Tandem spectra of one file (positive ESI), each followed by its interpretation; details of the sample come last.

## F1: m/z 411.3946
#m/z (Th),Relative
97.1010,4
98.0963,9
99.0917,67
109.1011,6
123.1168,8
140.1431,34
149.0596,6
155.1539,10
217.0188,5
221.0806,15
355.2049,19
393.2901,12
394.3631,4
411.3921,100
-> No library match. Candidate ion formulas, none certain: C25H51N2O2+ 0.79. The first would be C25H50N2O2 as [M+H]+. Under C25H51N2O2+: main product ions: 155.1539 C9H19N2+, 140.1431 C9H18N+, 123.1168 C9H15+, 109.1011 C8H13+, 99.0917 C5H11N2+, 98.0963 C6H12N+, 97.1010 C7H13+. Observed at 24.7 min.

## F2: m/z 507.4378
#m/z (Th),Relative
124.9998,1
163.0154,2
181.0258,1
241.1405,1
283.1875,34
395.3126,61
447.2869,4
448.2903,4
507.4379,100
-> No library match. Candidate ion formulas, none certain: C30H60NaO4+ 0.14. Observed at 24.7 min.

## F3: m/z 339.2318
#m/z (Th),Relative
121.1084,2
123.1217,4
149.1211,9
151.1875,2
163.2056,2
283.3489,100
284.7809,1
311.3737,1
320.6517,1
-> The ion is C23H31O2+. This scan alone may not settle the call. Much of the strong signal is not assigned to this ion. Observed at 24.7 min.

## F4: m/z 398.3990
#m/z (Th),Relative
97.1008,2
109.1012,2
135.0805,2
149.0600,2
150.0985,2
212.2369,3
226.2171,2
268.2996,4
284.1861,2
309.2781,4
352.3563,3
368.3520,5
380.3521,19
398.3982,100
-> Tentative composition C25H52NO2+. This scan alone may not settle the call. Observed at 24.7 min.

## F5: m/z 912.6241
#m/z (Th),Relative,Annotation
99.0440,3,
111.0441,3,
125.0595,1,
133.0858,2,
155.0702,2,
171.1379,100,C10H19O2+
215.1278,2,
227.2005,99,C14H27O2+
309.2787,12,C20H37O2+
310.2822,2,
-> Tentative composition C46H90NO16+. (p = 0.57). Observed at 24.8 min.

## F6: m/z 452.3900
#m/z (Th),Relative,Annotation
97.1014,15,C7H13+
103.0389,50,C4H7O3+
109.1012,22,C8H13+
123.1164,18,C9H15+
133.0859,61,
140.1068,100,
140.1431,94,
163.1324,14,C8H19O3+
185.1644,14,
239.1485,14,C10H23O6+
280.2996,63,
288.2040,25,
298.3100,29,
376.3569,19,
-> Tentative composition C24H54NO6+. (p = 0.77). Observed at 24.8 min.

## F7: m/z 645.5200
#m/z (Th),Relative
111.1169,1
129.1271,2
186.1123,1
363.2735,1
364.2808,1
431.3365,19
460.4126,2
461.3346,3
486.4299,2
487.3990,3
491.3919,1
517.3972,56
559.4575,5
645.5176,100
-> Reads as inorganic or metal-containing ion. This scan alone may not settle the call. (p = 0.78). Observed at 24.9 min.

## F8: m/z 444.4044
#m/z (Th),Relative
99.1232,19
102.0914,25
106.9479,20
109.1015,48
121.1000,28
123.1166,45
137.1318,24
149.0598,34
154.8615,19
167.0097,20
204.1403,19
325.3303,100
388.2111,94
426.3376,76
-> Tentative composition C26H54NO4+. Observed at 24.9 min.

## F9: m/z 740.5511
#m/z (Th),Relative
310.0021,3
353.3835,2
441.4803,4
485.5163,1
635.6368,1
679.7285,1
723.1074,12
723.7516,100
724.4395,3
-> The ion is C38H78NO12+. This scan alone may not settle the call. Much of the strong signal is not assigned to this ion. Observed at 25.0 min.

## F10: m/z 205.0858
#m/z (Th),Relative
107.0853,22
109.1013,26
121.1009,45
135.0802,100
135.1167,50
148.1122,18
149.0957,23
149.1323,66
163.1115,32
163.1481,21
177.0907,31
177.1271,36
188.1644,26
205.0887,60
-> The ion is C12H13O3+. Observed at 25.0 min.

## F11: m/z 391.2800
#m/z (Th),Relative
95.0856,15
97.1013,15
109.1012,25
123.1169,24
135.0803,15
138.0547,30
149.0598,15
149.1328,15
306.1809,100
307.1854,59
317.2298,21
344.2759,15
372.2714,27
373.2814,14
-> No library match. No formula scored well. Low-mass fragments fit 149.1328 C11H17+, 123.1169 C9H15+, 109.1012 C8H13+, 97.1013 C7H13+, 95.0856 C7H11+. Observed at 25.1 min.

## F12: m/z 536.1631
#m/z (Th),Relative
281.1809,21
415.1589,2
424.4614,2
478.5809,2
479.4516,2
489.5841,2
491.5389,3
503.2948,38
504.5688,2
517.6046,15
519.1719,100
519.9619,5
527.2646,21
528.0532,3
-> Reads as siloxane background ion. This scan alone may not settle the call. (p = 0.93). Observed at 25.2 min.

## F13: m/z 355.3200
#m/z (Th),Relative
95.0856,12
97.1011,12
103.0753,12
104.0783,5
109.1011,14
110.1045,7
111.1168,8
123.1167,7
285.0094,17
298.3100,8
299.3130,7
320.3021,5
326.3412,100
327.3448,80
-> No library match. No formula scored well. Low-mass fragments fit 123.1167 C9H15+, 111.1168 C8H15+, 109.1011 C8H13+, 97.1011 C7H13+, 95.0856 C7H11+. Observed at 25.4 min.

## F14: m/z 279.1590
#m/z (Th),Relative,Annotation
95.0857,4,C7H11+
97.1012,5,C7H13+
109.1009,4,C8H13+
111.0804,4,C7H11O+
111.1165,2,
123.1166,3,
135.1163,3,
137.1318,3,
149.0231,100,C8H5O3+
149.1339,2,
153.1268,2,
167.1434,2,
177.1634,2,
261.2565,5,
-> Ion C16H23O4+, likely [M+H]+ of C16H22O4; structure open. Likely class: Benzene and substituted derivatives. (p = 0.96). Observed at 25.4 min.
Structure candidates for C16H22O4 [M+H]+, most likely first: 0.30 Dibutyl phthalate, CCCCOC(=O)c1ccccc1C(=O)OCCCC; 0.07 Diisobutyl phthalate, CC(C)COC(=O)c1ccccc1C(=O)OCC(C)C; 0.05 MEHP, CCCCC(CC)COC(=O)c1ccccc1C(=O)O; 0.58 not listed

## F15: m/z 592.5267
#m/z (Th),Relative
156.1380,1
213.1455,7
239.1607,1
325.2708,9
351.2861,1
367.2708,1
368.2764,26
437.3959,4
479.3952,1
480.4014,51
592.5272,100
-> Reads as inorganic or metal-containing ion. This scan alone may not settle the call. (p = 0.78). Observed at 25.4 min.

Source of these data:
Sample origin: Homo sapiens
Instrument: LTQ Orbitrap Velos
Study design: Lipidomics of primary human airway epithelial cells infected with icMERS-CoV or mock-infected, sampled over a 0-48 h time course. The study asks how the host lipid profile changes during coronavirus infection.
Material: primary human airway epithelial cells
Treatment: mock infection
Method: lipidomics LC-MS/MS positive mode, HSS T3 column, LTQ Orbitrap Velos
Time: 24 h
Data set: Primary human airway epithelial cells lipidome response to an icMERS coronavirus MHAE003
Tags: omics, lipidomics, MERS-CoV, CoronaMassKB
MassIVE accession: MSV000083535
